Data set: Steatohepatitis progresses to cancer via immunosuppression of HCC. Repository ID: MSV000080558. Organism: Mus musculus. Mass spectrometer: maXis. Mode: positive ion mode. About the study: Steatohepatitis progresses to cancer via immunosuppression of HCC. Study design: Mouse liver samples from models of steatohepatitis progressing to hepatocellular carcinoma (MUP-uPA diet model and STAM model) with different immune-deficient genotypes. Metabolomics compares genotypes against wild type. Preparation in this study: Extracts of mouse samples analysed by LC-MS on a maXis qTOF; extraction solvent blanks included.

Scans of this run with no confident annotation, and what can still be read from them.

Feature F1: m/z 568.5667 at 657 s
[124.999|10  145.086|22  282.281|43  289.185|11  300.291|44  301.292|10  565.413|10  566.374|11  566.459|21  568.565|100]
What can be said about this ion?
Ion formula probably C36H74NO3+. This scan alone may not settle the call.

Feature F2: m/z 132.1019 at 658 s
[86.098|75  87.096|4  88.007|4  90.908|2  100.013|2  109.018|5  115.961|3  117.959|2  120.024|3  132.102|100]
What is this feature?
Composition C6H14NO2+; not identified further. This scan alone may not settle the call.

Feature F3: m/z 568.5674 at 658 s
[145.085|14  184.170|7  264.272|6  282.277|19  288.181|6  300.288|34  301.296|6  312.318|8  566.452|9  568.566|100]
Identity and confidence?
Ion formula probably C36H74NO3+. This scan alone may not settle the call.

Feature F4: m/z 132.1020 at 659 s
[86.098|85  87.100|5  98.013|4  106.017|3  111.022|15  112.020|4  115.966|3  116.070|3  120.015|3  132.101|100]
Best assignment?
Composition C6H14NO2+; not identified further. This scan alone may not settle the call.

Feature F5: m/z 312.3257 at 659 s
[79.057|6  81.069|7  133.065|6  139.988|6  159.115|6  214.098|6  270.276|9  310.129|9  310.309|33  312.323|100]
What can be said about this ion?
Small ions: 81.069 C6H9+. Tentative formulas, best first: C20H42NO+ (27% of fragment height).

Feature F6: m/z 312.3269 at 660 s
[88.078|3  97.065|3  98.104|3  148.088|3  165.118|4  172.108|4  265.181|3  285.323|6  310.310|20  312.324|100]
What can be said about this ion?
Ion formula probably C20H42NO+. This scan alone may not settle the call.

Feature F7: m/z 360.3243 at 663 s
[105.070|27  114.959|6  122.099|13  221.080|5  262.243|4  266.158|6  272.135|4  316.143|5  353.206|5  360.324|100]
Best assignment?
Composition C24H42NO+; not identified further.

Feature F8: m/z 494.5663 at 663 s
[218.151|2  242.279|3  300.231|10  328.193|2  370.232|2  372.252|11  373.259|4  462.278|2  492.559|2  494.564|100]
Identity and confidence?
Unassigned.
